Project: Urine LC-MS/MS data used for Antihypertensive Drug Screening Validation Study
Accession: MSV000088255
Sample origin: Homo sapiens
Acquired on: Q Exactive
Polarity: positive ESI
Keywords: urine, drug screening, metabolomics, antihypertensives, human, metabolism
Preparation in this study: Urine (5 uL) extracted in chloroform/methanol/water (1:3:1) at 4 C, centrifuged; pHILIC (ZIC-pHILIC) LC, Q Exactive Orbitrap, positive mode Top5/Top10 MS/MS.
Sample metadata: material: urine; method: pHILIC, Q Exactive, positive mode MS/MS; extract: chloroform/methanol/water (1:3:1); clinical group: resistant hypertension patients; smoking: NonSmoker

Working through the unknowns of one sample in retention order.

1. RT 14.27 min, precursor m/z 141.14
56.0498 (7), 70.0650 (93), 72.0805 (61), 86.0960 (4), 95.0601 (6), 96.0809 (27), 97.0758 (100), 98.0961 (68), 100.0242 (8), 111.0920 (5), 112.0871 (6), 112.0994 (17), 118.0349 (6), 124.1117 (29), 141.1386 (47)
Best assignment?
By mass alone: 124.1117 C8H14N+, 98.0961 C6H12N+, 97.0758 C5H9N2+, 96.0809 C6H10N+, 72.0805 C4H10N+, 70.0650 C4H8N+, 56.0498 C3H6N+.

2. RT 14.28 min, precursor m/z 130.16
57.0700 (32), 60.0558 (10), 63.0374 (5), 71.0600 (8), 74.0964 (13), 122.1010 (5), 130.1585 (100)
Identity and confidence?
By mass alone: 74.0964 C4H12N+, 57.0700 C4H9+.

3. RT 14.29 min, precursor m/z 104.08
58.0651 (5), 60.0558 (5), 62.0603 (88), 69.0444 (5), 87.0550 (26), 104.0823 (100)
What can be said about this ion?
By mass alone: 87.0550 C3H7N2O+, 58.0651 C3H8N+.
